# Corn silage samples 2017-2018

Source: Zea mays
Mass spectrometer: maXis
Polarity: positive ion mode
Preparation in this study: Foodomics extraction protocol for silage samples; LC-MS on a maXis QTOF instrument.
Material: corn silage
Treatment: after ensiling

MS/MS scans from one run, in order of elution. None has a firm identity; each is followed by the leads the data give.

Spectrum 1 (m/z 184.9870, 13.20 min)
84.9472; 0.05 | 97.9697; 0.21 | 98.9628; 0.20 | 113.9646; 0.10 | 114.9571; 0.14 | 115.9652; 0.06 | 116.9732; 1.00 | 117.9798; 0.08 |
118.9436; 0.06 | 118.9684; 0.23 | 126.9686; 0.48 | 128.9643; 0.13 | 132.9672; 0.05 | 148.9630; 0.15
Likely inorganic or metal-containing ion. Confidence 0.80.

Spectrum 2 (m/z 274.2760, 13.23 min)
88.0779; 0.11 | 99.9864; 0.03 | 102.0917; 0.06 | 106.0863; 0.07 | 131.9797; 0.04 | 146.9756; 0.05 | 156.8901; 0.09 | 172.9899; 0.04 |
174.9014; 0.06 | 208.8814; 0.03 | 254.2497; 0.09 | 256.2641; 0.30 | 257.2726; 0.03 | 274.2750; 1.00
Composition C16H36NO2+; not identified further.

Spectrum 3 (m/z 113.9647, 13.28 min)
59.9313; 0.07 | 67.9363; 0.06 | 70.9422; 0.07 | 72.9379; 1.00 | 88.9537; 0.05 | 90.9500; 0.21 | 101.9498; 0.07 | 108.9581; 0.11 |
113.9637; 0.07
Reads as iron adduct ion (FeC2H4NO+). Confidence 0.97.

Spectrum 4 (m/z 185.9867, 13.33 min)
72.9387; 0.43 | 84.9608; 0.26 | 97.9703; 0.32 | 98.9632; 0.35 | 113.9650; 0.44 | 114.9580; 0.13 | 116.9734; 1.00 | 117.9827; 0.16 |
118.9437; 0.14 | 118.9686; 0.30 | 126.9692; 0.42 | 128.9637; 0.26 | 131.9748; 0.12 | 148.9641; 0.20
Reads as iron adduct ion (FeC5H8NO3+). Confidence 0.93.

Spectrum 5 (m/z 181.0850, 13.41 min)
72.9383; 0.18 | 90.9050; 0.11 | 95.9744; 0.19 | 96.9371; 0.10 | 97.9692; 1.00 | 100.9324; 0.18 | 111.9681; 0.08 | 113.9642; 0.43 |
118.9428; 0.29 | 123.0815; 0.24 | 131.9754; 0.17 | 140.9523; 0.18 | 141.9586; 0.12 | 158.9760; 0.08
Likely inorganic or metal-containing ion. Confidence 0.80.
